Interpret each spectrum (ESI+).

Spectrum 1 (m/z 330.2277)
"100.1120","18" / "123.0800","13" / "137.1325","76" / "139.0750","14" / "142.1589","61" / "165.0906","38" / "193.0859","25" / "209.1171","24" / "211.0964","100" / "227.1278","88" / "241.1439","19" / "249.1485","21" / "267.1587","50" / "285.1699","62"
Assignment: Composition C17H32NO5+; not identified further. Estimated probability 0.91. Observed at 6.1 min.
Peak formulas, by exact mass: 123.0800 = C8H11O+; 137.1325 = C10H17+; 139.0750 = C8H11O2+; 165.0906 = C10H13O2+; 227.1278 = C12H19O4+; 241.1439 = C13H21O4+ (C4H11NO lost); 249.1485 = C15H21O3+ (C2H11NO2 lost); 267.1587 = C15H23O4+ (C2H9NO lost); 285.1699 = C15H25O5+ (C2H7N lost)

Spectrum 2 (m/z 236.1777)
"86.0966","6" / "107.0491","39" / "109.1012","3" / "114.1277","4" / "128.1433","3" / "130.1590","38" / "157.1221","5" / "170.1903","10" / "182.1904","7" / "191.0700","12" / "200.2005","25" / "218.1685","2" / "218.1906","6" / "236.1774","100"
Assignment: Precursor loses HCl to 200.2005. Small ions: 170.1903 C11H24N+, 157.1221 C9H17O2+, 130.1590 C8H20N+, 128.1433 C8H18N+, 114.1277 C7H16N+, 109.1012 C8H13+, 86.0966 C5H12N+. Tentative formulas, best first: C12H27ClNO+ (71% of fragment height). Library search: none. Observed at 6.1 min.

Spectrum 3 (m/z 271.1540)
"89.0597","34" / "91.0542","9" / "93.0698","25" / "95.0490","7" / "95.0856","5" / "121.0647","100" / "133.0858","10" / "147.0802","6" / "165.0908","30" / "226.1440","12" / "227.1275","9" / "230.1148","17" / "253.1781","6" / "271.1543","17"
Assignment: Likely 2-[2-[2-(2-phenoxyethoxy)ethoxy]ethoxy]ethanol, OCCOCCOCCOCCOc1ccccc1 (C14H22O5, [M+H]+). Estimated probability 0.74. Observed at 6.2 min.
Chance of each structure for C14H22O5 [M+H]+: 2-[2-[2-(2-phenoxyethoxy)ethoxy]ethoxy]ethanol, OCCOCCOCCOCCOc1ccccc1 74%; not listed 26%
Peak formulas, by exact mass: 89.0597 = C4H9O2+ (*CCOCCO); 91.0542 = C7H7+; 93.0698 = C7H9+; 95.0490 = C6H7O+ (*Oc1ccccc1); 95.0856 = C7H11+; 121.0647 = C8H9O+ (*CCOc1ccccc1); 133.0858 = C6H13O3+ (*CCOCCOCCO); 147.0802 = C10H11O+; 165.0908 = C10H13O2+ (*CCOCCOc1ccccc1); 227.1275 = C12H19O4+ (C2H4O lost); 271.1543 = C14H23O5+ (precursor)

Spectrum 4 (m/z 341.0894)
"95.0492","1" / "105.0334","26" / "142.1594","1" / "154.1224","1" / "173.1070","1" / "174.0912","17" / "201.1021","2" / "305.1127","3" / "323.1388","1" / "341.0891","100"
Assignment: Precursor loses HCl to 305.1127. Tentative formulas, best first: C15H18ClN2O5+ (90% of fragment height). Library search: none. Observed at 6.3 min.

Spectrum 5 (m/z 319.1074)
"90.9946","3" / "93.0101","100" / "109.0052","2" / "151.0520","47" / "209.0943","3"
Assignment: Tentative formulas, best first: C15H21NaO4P+ (85% of fragment height). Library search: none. Observed at 6.4 min.

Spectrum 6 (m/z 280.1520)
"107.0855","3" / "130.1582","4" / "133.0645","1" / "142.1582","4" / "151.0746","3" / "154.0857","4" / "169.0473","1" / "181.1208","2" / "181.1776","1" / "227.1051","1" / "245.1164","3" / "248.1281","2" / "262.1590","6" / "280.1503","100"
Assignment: Composition C13H23NNaO4+; not identified further. This ion alone may not settle the call. Estimated probability 0.97. Observed at 6.4 min.
Peak formulas, by exact mass: 107.0855 = C8H11+; 130.1582 = C8H20N+; 133.0645 = C9H9O+; 142.1582 = C9H20N+; 151.0746 = C9H11O2+; 154.0857 = C8H12NO2+; 169.0473 = C6H10NaO4+; 181.1208 = C9H18NaO2+ (C4H5NO2 lost); 280.1503 = C13H23NNaO4+ (precursor)

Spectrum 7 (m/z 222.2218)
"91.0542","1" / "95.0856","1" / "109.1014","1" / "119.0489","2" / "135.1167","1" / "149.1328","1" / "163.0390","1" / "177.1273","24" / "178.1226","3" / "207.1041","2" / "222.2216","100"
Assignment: Ion formula probably C15H28N+. This spectrum alone may not be enough to confirm it. Observed at 6.5 min.

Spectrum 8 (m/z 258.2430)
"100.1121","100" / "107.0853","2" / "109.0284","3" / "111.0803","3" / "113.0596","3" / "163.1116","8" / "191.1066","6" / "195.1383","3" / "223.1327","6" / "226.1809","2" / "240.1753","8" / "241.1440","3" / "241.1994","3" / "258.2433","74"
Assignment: Ion C15H32NO2+, likely [M+H]+ of C15H31NO2; structure open. Estimated probability 0.83. Observed at 6.5 min.
Peak formulas, by exact mass: 100.1121 = C6H14N+; 258.2433 = C15H32NO2+ (precursor)

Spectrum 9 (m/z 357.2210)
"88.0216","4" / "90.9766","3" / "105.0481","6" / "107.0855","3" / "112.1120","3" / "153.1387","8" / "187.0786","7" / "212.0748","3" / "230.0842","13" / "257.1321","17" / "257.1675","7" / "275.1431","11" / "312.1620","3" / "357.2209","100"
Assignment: Precursor loses C2H7N to 312.1620. Tentative formulas, best first: C18H33N2O3S+ (85% of fragment height). If right, neutral C18H32N2O3S, [M+H]+. If C18H33N2O3S+: fragments: 312.1620 C16H26NO3S+, 275.1431 C12H23N2O3S+, 257.1675 C13H25N2OS+, 257.1321 C12H21N2O2S+, 230.0842 C10H16NO3S+, 212.0748 C10H14NO2S+, 187.0786 C9H15O2S+, 153.1387 C9H17N2+, 112.1120 C7H14N+, 107.0855 C8H11+, 105.0481 C3H9N2S+, 88.0216 C3H6NS+. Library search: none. Observed at 6.6 min.

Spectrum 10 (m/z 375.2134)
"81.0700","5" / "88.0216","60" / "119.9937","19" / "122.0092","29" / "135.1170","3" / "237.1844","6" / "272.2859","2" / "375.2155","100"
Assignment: Tentative formulas, best first: C18H35N2O2S2+ (94% of fragment height). If right, neutral C18H34N2O2S2, [M+H]+. If C18H35N2O2S2+: peaks explained: 237.1844 C15H25O2+, 135.1170 C10H15+, 122.0092 C3H8NS2+, 119.9937 C3H6NS2+, 88.0216 C3H6NS+, 81.0700 C6H9+. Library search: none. Observed at 6.6 min.

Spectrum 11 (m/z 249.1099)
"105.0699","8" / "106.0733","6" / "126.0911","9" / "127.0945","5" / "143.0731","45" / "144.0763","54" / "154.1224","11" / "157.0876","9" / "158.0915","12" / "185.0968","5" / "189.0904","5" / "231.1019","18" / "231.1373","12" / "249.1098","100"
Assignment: Composition C12H18NaO4+; not identified further. This ion alone may not settle the call. Observed at 6.7 min.

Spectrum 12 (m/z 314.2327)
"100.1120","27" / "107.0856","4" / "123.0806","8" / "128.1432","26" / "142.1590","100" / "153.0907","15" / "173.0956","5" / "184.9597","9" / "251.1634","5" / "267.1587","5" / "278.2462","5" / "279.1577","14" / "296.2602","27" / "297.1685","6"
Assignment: Tentative formulas, best first: C17H32NO4+ (64% of fragment height). If C17H32NO4+: assigned ions: 251.1634 C15H23O3+, 153.0907 C9H13O2+, 142.1590 C9H20N+, 128.1432 C8H18N+, 123.0806 C8H11O+, 107.0856 C8H11+, 100.1120 C6H14N+. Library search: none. Observed at 6.7 min.

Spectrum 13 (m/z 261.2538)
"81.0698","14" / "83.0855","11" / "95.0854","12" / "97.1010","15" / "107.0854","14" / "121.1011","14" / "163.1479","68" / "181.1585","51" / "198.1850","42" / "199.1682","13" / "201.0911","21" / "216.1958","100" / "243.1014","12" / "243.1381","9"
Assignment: Ion formula probably C14H33N2O2+. Estimated probability 0.53. Observed at 6.8 min.
Peak formulas, by exact mass: 81.0698 = C6H9+; 83.0855 = C6H11+; 95.0854 = C7H11+; 97.1010 = C7H13+; 107.0854 = C8H11+; 121.1011 = C9H13+; 198.1850 = C12H24NO+ (C2H9NO lost); 216.1958 = C12H26NO2+ (C2H7N lost)

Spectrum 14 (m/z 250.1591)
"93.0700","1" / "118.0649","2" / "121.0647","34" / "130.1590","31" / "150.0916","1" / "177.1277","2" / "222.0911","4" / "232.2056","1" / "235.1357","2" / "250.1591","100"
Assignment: Small ions: 130.1590 C8H20N+, 118.0649 C8H8N+. No confident formula. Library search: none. Observed at 6.8 min.

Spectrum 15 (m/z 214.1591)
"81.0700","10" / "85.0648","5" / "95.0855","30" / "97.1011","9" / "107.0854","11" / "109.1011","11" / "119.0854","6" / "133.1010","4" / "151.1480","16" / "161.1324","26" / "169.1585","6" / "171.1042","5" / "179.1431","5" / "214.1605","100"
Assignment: Tentative formulas, best first: C15H20N+ (83% of fragment height). If C15H20N+: peaks explained: 161.1324 C12H17+, 133.1010 C10H13+, 119.0854 C9H11+, 109.1011 C8H13+, 107.0854 C8H11+, 97.1011 C7H13+, 95.0855 C7H11+, 81.0700 C6H9+. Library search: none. Observed at 6.9 min.

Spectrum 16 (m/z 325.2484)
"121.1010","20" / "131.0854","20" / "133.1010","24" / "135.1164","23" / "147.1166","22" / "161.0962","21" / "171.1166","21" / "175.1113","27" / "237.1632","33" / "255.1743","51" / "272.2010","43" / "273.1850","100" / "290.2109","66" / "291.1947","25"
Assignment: Precursor loses H2O + NH3 to 290.2109. Tentative formulas, best first: C18H33N2O3+ (69% of fragment height). If right, neutral C18H32N2O3, [M+H]+. If C18H33N2O3+: main product ions: 290.2109 C18H28NO2+, 272.2010 C18H26NO+, 175.1113 C12H15O+, 171.1166 C13H15+, 161.0962 C11H13O+, 147.1166 C11H15+, 135.1164 C10H15+, 133.1010 C10H13+, 131.0854 C10H11+, 121.1010 C9H13+. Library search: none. Observed at 7.0 min.

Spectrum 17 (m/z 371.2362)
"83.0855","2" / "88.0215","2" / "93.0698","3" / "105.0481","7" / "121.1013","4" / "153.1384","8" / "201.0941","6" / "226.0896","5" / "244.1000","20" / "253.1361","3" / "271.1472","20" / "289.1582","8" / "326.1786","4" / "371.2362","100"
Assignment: Ion formula probably C19H35N2O3S+. Estimated probability 0.88. Observed at 7.1 min.
Peak formulas, by exact mass: 83.0855 = C6H11+; 88.0215 = C3H6NS+; 93.0698 = C7H9+; 105.0481 = C3H9N2S+; 121.1013 = C9H13+; 153.1384 = C9H17N2+; 201.0941 = C10H17O2S+; 226.0896 = C11H16NO2S+; 244.1000 = C11H18NO3S+; 253.1361 = C13H21N2OS+; 271.1472 = C13H23N2O2S+; 289.1582 = C13H25N2O3S+ (C6H10 lost); 326.1786 = C17H28NO3S+ (C2H7N lost); 371.2362 = C19H35N2O3S+ (precursor)

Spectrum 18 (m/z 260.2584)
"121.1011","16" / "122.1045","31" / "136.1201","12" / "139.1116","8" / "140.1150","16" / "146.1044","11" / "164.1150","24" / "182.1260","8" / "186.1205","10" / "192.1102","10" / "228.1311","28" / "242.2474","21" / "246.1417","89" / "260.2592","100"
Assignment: Precursor loses H2O to 242.2474. No confident formula. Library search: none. Observed at 7.2 min.

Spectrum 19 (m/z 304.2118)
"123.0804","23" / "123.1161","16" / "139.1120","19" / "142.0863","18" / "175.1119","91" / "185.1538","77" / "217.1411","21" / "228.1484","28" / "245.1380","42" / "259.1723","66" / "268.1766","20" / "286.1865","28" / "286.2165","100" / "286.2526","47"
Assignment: Precursor loses C3H9N to 245.1380. Small ions: 142.0863 C7H12NO2+, 139.1120 C9H15O+. No confident formula. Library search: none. Observed at 7.2 min.

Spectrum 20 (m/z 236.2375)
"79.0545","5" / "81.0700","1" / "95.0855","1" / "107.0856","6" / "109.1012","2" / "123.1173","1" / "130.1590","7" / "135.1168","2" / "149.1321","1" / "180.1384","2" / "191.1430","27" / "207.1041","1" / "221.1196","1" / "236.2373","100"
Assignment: Ion formula probably C16H30N+. Observed at 7.2 min.

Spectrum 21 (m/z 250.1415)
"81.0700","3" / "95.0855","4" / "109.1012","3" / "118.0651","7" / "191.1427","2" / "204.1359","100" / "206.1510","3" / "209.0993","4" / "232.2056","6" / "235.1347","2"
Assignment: Ion formula probably C12H21NNaO3+. Estimated probability 0.61. Observed at 7.3 min.
Peak formulas, by exact mass: 118.0651 = C8H8N+; 204.1359 = C11H19NNaO+ (CH2O2 lost)

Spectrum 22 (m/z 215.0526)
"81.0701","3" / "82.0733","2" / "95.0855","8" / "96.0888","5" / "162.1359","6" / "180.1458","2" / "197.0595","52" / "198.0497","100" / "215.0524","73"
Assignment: Ion formula probably C13H11OS+. Estimated probability 0.75. Observed at 7.3 min.
Chance of each structure for C13H10OS [M+H]+: 9H-thioxanthene 10-oxide, O=S1c2ccccc2Cc2ccccc21 21%; 1-methyldibenzothiophene 5-oxide, Cc1cccc2c1-c1ccccc1S2=O 4%; not listed 75%
Peak formulas, by exact mass: 198.0497 = C13H10S+•; 215.0524 = C13H11OS+ (precursor)

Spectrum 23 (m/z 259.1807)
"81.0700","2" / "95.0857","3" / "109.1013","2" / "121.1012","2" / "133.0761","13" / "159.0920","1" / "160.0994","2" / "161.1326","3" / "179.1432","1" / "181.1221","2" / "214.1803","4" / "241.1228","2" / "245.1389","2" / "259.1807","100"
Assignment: Small ions: 161.1326 C12H17+, 159.0920 C10H11N2+, 133.0761 C8H9N2+, 121.1012 C9H13+, 109.1013 C8H13+, 95.0857 C7H11+, 81.0700 C6H9+. No confident formula. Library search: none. Observed at 7.3 min.

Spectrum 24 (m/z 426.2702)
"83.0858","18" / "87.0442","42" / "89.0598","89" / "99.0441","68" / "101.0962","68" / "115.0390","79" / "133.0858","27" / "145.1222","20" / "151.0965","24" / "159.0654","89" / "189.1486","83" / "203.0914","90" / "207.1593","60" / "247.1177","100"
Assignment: Ion formula probably C19H40NO9+. This scan alone may not settle the call. Estimated probability 0.73. Observed at 7.3 min.
Peak formulas, by exact mass: 83.0858 = C6H11+; 87.0442 = C4H7O2+; 89.0598 = C4H9O2+; 99.0441 = C5H7O2+; 101.0962 = C6H13O+; 115.0390 = C5H7O3+; 133.0858 = C6H13O3+; 145.1222 = C8H17O2+; 151.0965 = C6H15O4+; 159.0654 = C7H11O4+; 189.1486 = C10H21O3+; 203.0914 = C9H15O5+; 207.1593 = C10H23O4+

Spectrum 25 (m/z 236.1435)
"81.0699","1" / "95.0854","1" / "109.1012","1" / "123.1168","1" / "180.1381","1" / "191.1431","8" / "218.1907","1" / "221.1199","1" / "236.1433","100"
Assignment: No confident formula. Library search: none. Observed at 7.4 min.

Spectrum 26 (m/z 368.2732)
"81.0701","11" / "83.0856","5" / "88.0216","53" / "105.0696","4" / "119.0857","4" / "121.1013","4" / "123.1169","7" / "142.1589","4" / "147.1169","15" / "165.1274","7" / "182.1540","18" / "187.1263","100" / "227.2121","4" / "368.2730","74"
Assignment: Small ions: 165.1274 C11H17O+, 147.1169 C11H15+, 123.1169 C9H15+, 81.0701 C6H9+. Tentative formulas, best first: C20H38N3OS+ (97% of fragment height). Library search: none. Observed at 7.5 min.

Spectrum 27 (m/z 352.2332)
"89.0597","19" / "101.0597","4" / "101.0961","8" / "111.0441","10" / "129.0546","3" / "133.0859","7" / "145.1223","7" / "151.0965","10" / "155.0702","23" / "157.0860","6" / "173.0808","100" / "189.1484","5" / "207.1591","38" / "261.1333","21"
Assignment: [M+NH4]+ of C16H30O7; best candidate, uncertain: 6-[2-[2-(2-butoxyethoxy)ethoxy]ethoxy]-6-oxohexanoic acid, CCCCOCCOCCOCCOC(=O)CCCCC(=O)O. Estimated probability 0.56. Observed at 7.6 min.
Chance of each structure for C16H30O7 [M+NH4]+: 6-[2-[2-(2-butoxyethoxy)ethoxy]ethoxy]-6-oxohexanoic acid, CCCCOCCOCCOCCOC(=O)CCCCC(=O)O 56%; not listed 44%
Peak formulas, by exact mass: 89.0597 = C4H9O2+; 101.0597 = C5H9O2+; 101.0961 = C6H13O+; 111.0441 = C6H7O2+; 133.0859 = C6H13O3+; 145.1223 = C8H17O2+; 151.0965 = C6H15O4+; 155.0702 = C8H11O3+; 157.0860 = C8H13O3+; 173.0808 = C8H13O4+; 189.1484 = C10H21O3+; 207.1591 = C10H23O4+

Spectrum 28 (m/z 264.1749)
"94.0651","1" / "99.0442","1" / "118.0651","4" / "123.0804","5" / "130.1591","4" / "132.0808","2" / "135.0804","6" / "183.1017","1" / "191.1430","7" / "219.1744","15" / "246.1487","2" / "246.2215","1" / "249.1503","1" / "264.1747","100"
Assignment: Small ions: 132.0808 C9H10N+, 130.1591 C8H20N+, 118.0651 C8H8N+. No confident formula. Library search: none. Observed at 7.6 min.

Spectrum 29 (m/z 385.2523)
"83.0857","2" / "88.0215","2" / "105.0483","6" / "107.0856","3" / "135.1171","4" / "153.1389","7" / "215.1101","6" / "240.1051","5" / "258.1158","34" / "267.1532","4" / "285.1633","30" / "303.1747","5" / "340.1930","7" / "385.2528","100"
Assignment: Ion formula probably C20H37N2O3S+. Estimated probability 0.57. Observed at 7.7 min.
Peak formulas, by exact mass: 83.0857 = C6H11+; 88.0215 = C3H6NS+; 105.0483 = C3H9N2S+; 107.0856 = C8H11+; 135.1171 = C10H15+; 153.1389 = C9H17N2+; 215.1101 = C11H19O2S+; 240.1051 = C12H18NO2S+; 258.1158 = C12H20NO3S+; 267.1532 = C14H23N2OS+; 285.1633 = C14H25N2O2S+; 340.1930 = C18H30NO3S+ (C2H7N lost); 385.2528 = C20H37N2O3S+ (precursor)

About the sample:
Source given for the study: environmental samples
MS platform: Q Exactive
Preparation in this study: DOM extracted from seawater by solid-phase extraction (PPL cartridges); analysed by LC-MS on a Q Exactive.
Method: Q Exactive LC-MS
Extract: solid-phase extraction (PPL)
Setting: coral reef
Material: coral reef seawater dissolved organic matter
Dataset: DOM - Curacao Coral Reef
